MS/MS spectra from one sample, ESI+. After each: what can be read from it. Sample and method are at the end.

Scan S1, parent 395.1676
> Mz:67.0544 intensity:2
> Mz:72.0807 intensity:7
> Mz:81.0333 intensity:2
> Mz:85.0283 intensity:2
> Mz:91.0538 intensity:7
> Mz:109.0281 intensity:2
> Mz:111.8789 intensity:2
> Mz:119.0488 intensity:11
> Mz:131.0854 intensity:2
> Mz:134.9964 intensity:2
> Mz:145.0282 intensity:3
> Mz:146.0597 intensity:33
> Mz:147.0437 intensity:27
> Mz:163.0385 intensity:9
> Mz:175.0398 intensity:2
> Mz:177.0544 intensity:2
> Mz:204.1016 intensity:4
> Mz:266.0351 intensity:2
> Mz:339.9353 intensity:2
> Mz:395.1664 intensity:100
Fragments with one fitting formula: 131.0854 C10H11+, 109.0281 C6H5O2+, 91.0538 C7H7+, 85.0283 C4H5O2+, 81.0333 C5H5O+, 72.0807 C4H10N+, 67.0544 C5H7+. Possible markers: 91.0538 (benzyl or tropylium). CE 27.5.

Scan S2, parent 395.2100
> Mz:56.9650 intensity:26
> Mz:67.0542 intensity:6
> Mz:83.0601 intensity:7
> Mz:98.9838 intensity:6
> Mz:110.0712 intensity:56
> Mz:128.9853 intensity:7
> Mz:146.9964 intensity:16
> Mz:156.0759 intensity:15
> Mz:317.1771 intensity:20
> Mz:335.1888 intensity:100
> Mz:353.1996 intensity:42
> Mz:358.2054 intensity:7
Losses from the precursor: C2H2O to 353.1996, C2H4O2 to 335.1888. Fragments with one fitting formula: 110.0712 C5H8N3+, 83.0601 C4H7N2+, 67.0542 C5H7+. Possible markers: 110.0712 (histidine immonium). CE 27.5.

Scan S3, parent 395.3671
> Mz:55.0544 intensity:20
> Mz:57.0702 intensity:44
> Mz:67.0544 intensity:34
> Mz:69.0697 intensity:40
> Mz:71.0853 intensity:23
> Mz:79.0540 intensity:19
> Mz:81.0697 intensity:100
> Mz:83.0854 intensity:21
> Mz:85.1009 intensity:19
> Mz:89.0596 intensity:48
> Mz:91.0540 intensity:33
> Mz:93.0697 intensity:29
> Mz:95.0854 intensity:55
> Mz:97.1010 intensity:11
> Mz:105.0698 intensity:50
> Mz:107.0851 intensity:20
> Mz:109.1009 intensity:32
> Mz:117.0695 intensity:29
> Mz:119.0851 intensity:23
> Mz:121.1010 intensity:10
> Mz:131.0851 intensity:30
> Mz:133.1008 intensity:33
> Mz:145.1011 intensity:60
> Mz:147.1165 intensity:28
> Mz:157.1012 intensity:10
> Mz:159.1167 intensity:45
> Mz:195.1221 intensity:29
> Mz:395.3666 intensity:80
Ion C29H47+, likely [M+H-2H2O]+ of C29H50O2; structure open. Confidence 0.83. CE 27.5.
Annotated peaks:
  55.0544: C4H7+
  57.0702: C4H9+
  67.0544: C5H7+
  69.0697: C5H9+
  71.0853: C5H11+
  79.0540: C6H7+
  81.0697: C6H9+
  83.0854: C6H11+
  85.1009: C6H13+
  91.0540: C7H7+
  93.0697: C7H9+
  95.0854: C7H11+
  97.1010: C7H13+
  105.0698: C8H9+
  107.0851: C8H11+
  109.1009: C8H13+
  117.0695: C9H9+
  119.0851: C9H11+
  121.1010: C9H13+
  131.0851: C10H11+
  133.1008: C10H13+
  145.1011: C11H13+
  147.1165: C11H15+
  157.1012: C12H13+
  159.1167: C12H15+
  395.3666: C29H47+ precursor

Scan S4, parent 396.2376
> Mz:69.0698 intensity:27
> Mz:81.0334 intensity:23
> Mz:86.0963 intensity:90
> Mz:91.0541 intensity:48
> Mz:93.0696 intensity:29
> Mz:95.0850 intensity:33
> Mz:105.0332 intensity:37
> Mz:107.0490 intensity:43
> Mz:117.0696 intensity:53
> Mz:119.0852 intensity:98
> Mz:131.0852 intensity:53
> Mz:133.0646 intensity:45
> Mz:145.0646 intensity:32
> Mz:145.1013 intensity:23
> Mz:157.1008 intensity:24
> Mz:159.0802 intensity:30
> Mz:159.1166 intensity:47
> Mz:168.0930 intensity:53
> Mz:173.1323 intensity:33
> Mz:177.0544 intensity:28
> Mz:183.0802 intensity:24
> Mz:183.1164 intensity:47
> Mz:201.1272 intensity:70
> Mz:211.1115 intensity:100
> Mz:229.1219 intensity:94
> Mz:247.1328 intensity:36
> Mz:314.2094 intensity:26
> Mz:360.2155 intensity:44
Best ion formula, uncertain: C21H34NO6+. Confidence 0.80. CE 27.5.
Annotated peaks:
  69.0698: C5H9+
  81.0334: C5H5O+
  91.0541: C7H7+
  93.0696: C7H9+
  95.0850: C7H11+
  105.0332: C7H5O+
  107.0490: C7H7O+
  117.0696: C9H9+
  119.0852: C9H11+
  131.0852: C10H11+
  133.0646: C9H9O+
  145.0646: C10H9O+
  145.1013: C11H13+
  157.1008: C12H13+
  159.0802: C11H11O+
  159.1166: C12H15+
  168.0930: C13H12+•
  173.1323: C13H17+
  177.0544: C10H9O3+
  183.0802: C13H11O+
  183.1164: C14H15+
  201.1272: C14H17O+ loss of C7H17NO5
  211.1115: C15H15O+ loss of C6H19NO5
  247.1328: C15H19O3+ loss of C6H15NO3
  360.2155: C21H30NO4+ loss of 2 H2O

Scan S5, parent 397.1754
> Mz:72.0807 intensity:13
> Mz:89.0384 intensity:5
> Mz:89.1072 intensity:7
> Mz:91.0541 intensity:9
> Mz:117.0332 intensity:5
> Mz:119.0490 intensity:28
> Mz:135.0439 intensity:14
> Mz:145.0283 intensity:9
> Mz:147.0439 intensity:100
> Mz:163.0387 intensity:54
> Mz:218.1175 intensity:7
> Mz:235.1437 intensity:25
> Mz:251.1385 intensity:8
[M+H]+ of C22H24N2O5, probably O=C(C=Cc1ccc(O)cc1)NCCCCNC(=O)C=Cc1ccc(O)c(O)c1. Confidence 0.74. CE 27.5.
Annotated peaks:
  72.0807: C4H10N+
  89.0384: C7H5+
  89.1072: C4H13N2+
  91.0541: C7H7+ benzyl/tropylium
  117.0332: C8H5O+
  119.0490: C8H7O+
  135.0439: C8H7O2+
  145.0283: C9H5O2+
  147.0439: C9H7O2+ coumaroyl acylium
  163.0387: C9H7O3+ caffeoyl acylium
  218.1175: C13H16NO2+ loss of C9H9NO3
  235.1437: C13H19N2O2+ loss of C9H6O3
  251.1385: C13H19N2O3+ loss of C9H6O2
Structure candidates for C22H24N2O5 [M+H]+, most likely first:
  O=C(C=Cc1ccc(O)cc1)NCCCCNC(=O)C=Cc1ccc(O)c(O)c1, p=0.74
  something else, p=0.26

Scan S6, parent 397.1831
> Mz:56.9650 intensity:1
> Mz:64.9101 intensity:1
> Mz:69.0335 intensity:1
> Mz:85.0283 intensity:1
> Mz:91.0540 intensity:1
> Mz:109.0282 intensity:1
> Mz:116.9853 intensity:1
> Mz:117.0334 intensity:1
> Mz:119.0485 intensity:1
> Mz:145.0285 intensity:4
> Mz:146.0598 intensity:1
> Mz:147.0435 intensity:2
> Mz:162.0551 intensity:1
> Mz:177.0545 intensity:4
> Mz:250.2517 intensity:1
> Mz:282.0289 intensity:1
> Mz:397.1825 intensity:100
Fragments with one fitting formula: 109.0282 C6H5O2+, 91.0540 C7H7+, 85.0283 C4H5O2+, 69.0335 C4H5O+. Possible markers: 91.0540 (benzyl or tropylium). CE 27.5.

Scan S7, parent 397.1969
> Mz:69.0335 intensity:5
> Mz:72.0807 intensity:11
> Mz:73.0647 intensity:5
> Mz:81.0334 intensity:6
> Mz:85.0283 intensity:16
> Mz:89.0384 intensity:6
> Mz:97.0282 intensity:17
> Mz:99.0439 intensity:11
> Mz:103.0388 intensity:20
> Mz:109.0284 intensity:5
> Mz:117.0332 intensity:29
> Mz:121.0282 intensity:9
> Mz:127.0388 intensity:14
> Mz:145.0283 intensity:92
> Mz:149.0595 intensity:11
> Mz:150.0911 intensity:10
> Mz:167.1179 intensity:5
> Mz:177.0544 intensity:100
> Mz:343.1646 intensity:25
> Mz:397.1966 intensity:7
Best ion formula, uncertain: C19H29N2O7+. Confidence 0.55. CE 27.5.
Annotated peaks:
  69.0335: C4H5O+
  72.0807: C4H10N+
  73.0647: C4H9O+
  81.0334: C5H5O+
  85.0283: C4H5O2+
  89.0384: C7H5+
  97.0282: C5H5O2+
  99.0439: C5H7O2+
  103.0388: C4H7O3+
  109.0284: C6H5O2+
  117.0332: C8H5O+
  121.0282: C7H5O2+
  127.0388: C6H7O3+
  145.0283: C9H5O2+
  149.0595: C9H9O2+
  150.0911: C9H12NO+
  167.1179: C9H15N2O+
  177.0544: C10H9O3+
  343.1646: C19H23N2O4+ loss of 3 H2O
  397.1966: C19H29N2O7+ precursor

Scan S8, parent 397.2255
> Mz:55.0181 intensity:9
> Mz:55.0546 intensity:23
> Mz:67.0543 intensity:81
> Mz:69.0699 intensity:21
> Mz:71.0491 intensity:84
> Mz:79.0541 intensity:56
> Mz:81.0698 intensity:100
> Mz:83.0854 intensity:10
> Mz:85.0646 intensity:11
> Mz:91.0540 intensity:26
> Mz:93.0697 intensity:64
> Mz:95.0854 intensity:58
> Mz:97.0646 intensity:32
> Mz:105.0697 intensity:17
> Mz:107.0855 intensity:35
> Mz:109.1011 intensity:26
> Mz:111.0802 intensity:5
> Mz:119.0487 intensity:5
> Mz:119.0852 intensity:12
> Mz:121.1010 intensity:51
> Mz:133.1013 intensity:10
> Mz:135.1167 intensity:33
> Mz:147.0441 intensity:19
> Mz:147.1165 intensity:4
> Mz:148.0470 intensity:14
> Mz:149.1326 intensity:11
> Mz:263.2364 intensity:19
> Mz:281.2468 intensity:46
Fragments with one fitting formula: 149.1326 C11H17+, 135.1167 C10H15+, 133.1013 C10H13+, 121.1010 C9H13+, 119.0852 C9H11+, 111.0802 C7H11O+, 109.1011 C8H13+, 107.0855 C8H11+, 105.0697 C8H9+, 97.0646 C6H9O+, 95.0854 C7H11+, 93.0697 C7H9+, 91.0540 C7H7+, 85.0646 C5H9O+, 83.0854 C6H11+, 81.0698 C6H9+, 79.0541 C6H7+, 71.0491 C4H7O+, 69.0699 C5H9+, 67.0543 C5H7+, 55.0546 C4H7+, 55.0181 C3H3O+. Possible markers: 91.0540 (benzyl or tropylium). CE 27.5.

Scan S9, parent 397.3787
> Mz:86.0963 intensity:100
Ion C24H49N2O2+, likely [M+H]+ of C24H48N2O2; structure open. Confidence 0.81. CE 27.5.
Annotated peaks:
  86.0963: C5H12N+

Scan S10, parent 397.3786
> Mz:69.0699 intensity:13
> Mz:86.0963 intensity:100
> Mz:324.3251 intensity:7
Ion C24H49N2O2+, likely [M+H]+ of C24H48N2O2; structure open. Class: Carboxylic acids and derivatives. Confidence 0.81. CE 27.5.
Annotated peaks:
  69.0699: C5H9+
  86.0963: C5H12N+
  324.3251: C21H42NO+ loss of C3H7NO

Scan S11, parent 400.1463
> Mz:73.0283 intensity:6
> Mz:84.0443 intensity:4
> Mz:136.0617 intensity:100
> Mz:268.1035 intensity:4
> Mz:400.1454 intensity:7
Tentatively Nc1ncnc2c1ncn2C1OC(COC2OC(CO)C(O)C2O)C(O)C1O or a related isomer (C15H21N5O8, [M+H]+). Confidence 0.51. CE 27.5.
Annotated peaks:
  73.0283: C3H5O2+
  84.0443: C4H6NO+
  136.0617: C5H6N5+
  268.1035: C10H14N5O4+ loss of C5H8O4
  400.1454: C15H22N5O8+ precursor
Structure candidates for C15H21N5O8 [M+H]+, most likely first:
  Nc1ncnc2c1ncn2C1OC(COC2OC(CO)C(O)C2O)C(O)C1O, p=0.34
  Nc1ncnc2c1ncn2C1OC(CO)C(OC2OC(CO)C(O)C2O)C1O, p=0.18
  Nc1ncnc2c1ncn2C1OC(CO)C(O)C1OC1OC(CO)C(O)C1O, p=0.11
  Nc1ncnc2c1ncn2C1OC(COC2OCC(O)C(O)C2O)C(O)C1O, p=0.04
  OCC1OC(Nc2ncnc3c2ncn3C2OC(CO)C(O)C2O)C(O)C1O, p=0.04
  something else, p=0.29

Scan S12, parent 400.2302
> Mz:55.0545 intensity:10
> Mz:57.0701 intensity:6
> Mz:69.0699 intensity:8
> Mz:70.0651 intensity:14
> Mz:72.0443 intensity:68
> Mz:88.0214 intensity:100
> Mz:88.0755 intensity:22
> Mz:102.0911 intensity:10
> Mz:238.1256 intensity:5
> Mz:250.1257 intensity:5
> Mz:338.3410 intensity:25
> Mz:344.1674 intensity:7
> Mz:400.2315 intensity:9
Formula candidates: C24H34NO2S+ 0.79. If right, neutral C24H33NO2S, [M+H]+. Assuming C24H34NO2S+: main product ions: 344.1674 C20H26NO2S+, 250.1257 C14H20NOS+, 238.1256 C13H20NOS+, 102.0911 C5H12NO+, 88.0755 C4H10NO+, 88.0214 C3H6NS+, 72.0443 C3H6NO+, 70.0651 C4H8N+, 69.0699 C5H9+, 57.0701 C4H9+, 55.0545 C4H7+. CE 27.5.

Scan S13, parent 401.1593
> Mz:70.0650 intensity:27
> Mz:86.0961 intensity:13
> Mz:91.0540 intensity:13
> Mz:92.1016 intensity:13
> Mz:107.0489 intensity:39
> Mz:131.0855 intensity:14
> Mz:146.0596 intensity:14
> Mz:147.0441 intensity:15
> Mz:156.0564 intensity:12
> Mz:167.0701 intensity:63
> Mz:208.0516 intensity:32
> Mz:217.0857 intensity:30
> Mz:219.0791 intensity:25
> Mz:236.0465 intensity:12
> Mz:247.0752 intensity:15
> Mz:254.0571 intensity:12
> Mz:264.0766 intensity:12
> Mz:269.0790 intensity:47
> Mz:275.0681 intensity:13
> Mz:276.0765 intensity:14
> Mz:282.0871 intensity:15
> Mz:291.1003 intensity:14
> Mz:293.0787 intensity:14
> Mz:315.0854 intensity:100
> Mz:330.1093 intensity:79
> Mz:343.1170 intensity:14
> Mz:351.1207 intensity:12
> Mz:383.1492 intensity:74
Losses from the precursor: H2O to 383.1492. Fragments with one fitting formula: 167.0701 C9H11O3+, 131.0855 C10H11+, 107.0489 C7H7O+, 91.0540 C7H7+, 86.0961 C5H12N+, 70.0650 C4H8N+. Possible markers: 70.0650 (proline immonium). CE 27.5.

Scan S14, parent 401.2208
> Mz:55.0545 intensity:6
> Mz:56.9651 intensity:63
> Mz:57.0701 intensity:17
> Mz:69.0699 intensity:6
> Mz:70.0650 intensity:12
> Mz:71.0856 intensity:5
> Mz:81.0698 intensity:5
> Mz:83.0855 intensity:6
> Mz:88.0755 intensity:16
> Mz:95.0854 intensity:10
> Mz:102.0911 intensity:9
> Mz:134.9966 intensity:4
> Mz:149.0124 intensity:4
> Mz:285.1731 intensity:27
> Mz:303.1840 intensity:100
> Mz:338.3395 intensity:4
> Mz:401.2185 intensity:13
Fragments with one fitting formula: 102.0911 C5H12NO+, 95.0854 C7H11+, 88.0755 C4H10NO+, 83.0855 C6H11+, 81.0698 C6H9+, 70.0650 C4H8N+, 69.0699 C5H9+, 57.0701 C4H9+, 55.0545 C4H7+. CE 27.5.

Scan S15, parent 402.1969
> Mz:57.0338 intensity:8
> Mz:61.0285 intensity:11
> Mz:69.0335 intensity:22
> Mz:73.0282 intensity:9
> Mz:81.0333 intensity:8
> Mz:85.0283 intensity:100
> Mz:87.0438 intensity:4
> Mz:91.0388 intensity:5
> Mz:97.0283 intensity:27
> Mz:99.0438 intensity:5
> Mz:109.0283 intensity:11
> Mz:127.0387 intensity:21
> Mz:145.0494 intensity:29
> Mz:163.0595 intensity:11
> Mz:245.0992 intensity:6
Tentatively CCCOC1OC(CO)C(OC2OC(CO)C(O)C(O)C2O)C(O)C1O or a related isomer (C15H28O11, [M+NH4]+). Confidence 0.52. CE 27.5.
Annotated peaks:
  57.0338: C3H5O+
  61.0285: C2H5O2+
  69.0335: C4H5O+
  73.0282: C3H5O2+
  81.0333: C5H5O+
  85.0283: C4H5O2+
  87.0438: C4H7O2+
  91.0388: C3H7O3+
  97.0283: C5H5O2+
  99.0438: C5H7O2+
  109.0283: C6H5O2+
  127.0387: C6H7O3+
  145.0494: C6H9O4+
  163.0595: C6H11O5+
Structure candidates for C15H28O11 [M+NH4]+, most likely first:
  CCCOC1OC(CO)C(OC2OC(CO)C(O)C(O)C2O)C(O)C1O, p=0.12
  CCCOC1OC(COC2OC(CO)C(O)C(O)C2O)C(O)C(O)C1O, p=0.11
  something else, p=0.77

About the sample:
Organism listed for the study: Zea mays
MS platform: Q Exactive
Dataset: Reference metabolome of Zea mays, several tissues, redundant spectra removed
